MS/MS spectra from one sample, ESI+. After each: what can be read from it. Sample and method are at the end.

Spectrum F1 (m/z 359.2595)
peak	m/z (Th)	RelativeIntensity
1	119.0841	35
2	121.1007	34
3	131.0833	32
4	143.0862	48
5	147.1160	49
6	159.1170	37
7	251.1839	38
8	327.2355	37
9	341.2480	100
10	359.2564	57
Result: Composition C23H35O3+; not identified further. Eluted at 4.5 min.

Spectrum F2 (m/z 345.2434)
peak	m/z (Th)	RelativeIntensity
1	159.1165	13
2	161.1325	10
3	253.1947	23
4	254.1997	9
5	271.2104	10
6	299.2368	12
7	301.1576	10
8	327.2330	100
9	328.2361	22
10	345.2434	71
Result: Composition C22H33O3+; not identified further. This scan alone may not settle the call. Eluted at 4.5 min.

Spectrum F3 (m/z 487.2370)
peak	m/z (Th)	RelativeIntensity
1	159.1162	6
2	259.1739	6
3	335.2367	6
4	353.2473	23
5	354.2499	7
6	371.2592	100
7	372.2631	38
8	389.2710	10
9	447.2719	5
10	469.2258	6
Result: Ion formula probably C24H39O8S+. This scan alone may not settle the call. Estimated probability 0.76. Eluted at 4.6 min.
Fragment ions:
- 159.1162 C12H15+
- 371.2592 C21H39O3S+
- 469.2258 C24H37O7S+ (loss of H2O)
Chance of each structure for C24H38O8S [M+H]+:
- CC(CCC(=O)O)C1CCC2C3C(OS(=O)(=O)O)CC4CC(=O)CCC4(C)C3CC(O)C12C 0.18
- other 0.82

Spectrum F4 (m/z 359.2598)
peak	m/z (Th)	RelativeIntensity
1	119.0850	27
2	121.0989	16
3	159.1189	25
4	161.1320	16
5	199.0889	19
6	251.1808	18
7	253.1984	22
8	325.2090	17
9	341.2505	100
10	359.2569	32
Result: Ion formula probably C23H35O3+. Eluted at 4.5 min.

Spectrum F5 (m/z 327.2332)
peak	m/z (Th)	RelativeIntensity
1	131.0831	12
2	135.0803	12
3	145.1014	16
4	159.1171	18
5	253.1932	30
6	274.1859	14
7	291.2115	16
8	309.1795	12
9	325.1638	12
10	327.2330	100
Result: Precursor loses 2 H2O to 291.2115. By mass alone: 159.1171 C12H15+, 145.1014 C11H13+, 135.0803 C9H11O+. No confident formula. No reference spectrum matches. Eluted at 4.5 min.

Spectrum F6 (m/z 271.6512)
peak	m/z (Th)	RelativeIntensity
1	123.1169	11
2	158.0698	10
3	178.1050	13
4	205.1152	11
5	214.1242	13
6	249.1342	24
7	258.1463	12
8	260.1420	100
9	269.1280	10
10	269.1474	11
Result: No confident formula. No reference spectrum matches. Eluted at 4.5 min.

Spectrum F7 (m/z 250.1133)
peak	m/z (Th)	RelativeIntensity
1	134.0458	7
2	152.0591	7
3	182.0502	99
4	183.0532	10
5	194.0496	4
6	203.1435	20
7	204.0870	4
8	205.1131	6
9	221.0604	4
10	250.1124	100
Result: Ion formula probably C11H16N5S+. This scan alone may not settle the call. Eluted at 4.5 min.

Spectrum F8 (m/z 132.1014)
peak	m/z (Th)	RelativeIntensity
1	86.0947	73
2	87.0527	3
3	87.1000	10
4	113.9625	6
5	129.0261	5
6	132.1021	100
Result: Ion formula probably C6H14NO2+. This scan alone may not settle the call. Eluted at 4.5 min.

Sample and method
Organism or sample type: Mus musculus
Mass spectrometer: maXis
Preparation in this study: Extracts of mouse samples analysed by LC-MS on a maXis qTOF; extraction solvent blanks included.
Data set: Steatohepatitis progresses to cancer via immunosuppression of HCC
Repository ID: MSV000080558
